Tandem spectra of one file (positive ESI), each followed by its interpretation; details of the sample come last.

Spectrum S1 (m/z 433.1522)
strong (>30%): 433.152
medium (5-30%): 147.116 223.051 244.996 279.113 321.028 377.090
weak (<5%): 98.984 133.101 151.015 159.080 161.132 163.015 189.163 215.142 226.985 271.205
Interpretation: Mass differences fit C4H8 to 377.090. Small ions: 161.132 C12H17+, 147.116 C11H15+. Ranked ion formulas (unconfirmed): C24H27NaO4P+ (100% of fragment height). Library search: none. Elutes at 1046 s.

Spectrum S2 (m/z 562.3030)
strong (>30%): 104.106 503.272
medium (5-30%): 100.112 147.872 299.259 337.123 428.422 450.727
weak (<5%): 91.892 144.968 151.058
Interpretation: Small ions: 104.106 C5H14NO+, 100.112 C6H14N+. Often a marker: 104.106 (choline); isomers are possible. No confident formula. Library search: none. Elutes at 1051 s.

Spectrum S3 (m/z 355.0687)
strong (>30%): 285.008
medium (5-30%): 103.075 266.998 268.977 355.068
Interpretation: Reads as siloxane background ion. (p = 0.95). Elutes at 1057 s.

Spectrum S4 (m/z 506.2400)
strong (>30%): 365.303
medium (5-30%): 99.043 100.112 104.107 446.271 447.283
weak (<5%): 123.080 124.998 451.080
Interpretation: Small ions: 104.107 C5H14NO+, 100.112 C6H14N+. No confident formula. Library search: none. Elutes at 1058 s.

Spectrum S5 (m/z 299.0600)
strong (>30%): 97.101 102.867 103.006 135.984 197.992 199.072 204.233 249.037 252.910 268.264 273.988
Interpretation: Ion formula probably C12H16N2O3PS+. Elutes at 1073 s.

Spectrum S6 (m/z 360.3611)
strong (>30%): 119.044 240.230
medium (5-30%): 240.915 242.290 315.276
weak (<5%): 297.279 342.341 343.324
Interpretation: Ion formula probably C25H46N+. Much of the strong signal is not assigned to this ion. Elutes at 1079 s.

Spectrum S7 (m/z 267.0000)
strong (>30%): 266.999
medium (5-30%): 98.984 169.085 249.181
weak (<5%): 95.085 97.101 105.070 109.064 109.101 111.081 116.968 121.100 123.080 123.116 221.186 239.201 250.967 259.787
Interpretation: No confident formula. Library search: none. Elutes at 1098 s.

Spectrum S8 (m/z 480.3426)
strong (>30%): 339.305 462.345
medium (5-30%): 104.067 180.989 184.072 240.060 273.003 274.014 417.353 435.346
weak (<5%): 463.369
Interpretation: The ion is C24H51NO6P+. This scan alone may not settle the call. Elutes at 1111 s.

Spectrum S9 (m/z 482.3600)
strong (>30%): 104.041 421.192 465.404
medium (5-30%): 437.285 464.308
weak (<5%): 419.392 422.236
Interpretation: The ion is C24H53NO6P+. This scan alone may not settle the call. Much of the strong signal is not assigned to this ion. Elutes at 1112 s.

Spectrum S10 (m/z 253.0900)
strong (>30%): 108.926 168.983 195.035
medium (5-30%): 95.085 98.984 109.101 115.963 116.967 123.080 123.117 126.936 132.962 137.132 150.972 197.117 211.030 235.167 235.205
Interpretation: Small ions: 123.117 C9H15+, 123.080 C8H11O+, 109.101 C8H13+, 95.085 C7H11+. No confident formula. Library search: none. Elutes at 1112 s.

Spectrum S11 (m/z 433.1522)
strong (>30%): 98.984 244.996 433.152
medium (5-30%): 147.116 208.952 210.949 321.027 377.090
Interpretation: Mass differences fit C4H8 to 377.090. Small ions: 147.116 C11H15+. No confident formula. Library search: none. Elutes at 1130 s.

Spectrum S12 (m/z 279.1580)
strong (>30%): 149.023 [C8H5O3+]
medium (5-30%): 95.085 [C7H11+] 107.085 [C8H11+] 109.101 [C8H13+] 111.080 [C7H11O+] 121.101 [C9H13+] 123.079 [C8H11O+] 123.117 [C9H15+] 125.059 [C7H9O2+] 135.116 [C10H15+] 137.096 [C9H13O+] 149.132 [C11H17+] 151.147 [C11H19+] 201.045 243.210 261.130 261.176 261.220
Interpretation: Ion C16H23O4+, likely [M+H]+ of C16H22O4; structure open. Class: Benzene and substituted derivatives. (p = 0.95). Elutes at 1132 s.
Ranked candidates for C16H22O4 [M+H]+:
Dibutyl phthalate, CCCCOC(=O)c1ccccc1C(=O)OCCCC, p=0.20
Diisobutyl phthalate, CC(C)COC(=O)c1ccccc1C(=O)OCC(C)C, p=0.11
MEHP, CCCCC(CC)COC(=O)c1ccccc1C(=O)O, p=0.06
Octyl hydrogen phthalate, CCCCCCCCOC(=O)c1ccccc1C(=O)O, p=0.04
not listed, p=0.59

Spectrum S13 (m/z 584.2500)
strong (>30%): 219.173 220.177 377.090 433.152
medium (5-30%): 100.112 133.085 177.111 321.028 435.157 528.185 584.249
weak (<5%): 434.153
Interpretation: Small ions: 133.085 C6H13O3+, 100.112 C6H14N+. Often a marker: 133.085 (polyethylene glycol unit); isomers are possible. No confident formula. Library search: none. Elutes at 1150 s.

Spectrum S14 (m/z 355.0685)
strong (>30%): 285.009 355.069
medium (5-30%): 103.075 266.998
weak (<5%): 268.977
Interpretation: Reads as siloxane background ion. (p = 0.95). Elutes at 1158 s.

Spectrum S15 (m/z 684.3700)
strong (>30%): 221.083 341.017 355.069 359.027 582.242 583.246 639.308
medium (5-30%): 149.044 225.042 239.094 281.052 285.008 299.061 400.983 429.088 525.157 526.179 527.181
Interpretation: Reads as siloxane background ion. (p = 0.95). Elutes at 1170 s.

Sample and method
Source: Mus musculus
Mass spectrometer: LTQ Orbitrap Velos
Sample metadata: treatment: mock infection (PBS); method: lipidomics LC-MS/MS positive mode, LTQ Orbitrap Velos; material: lung; time: 4 days
Data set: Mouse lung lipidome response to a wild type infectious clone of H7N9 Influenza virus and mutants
Keywords: omics, lipidomics, H7N9
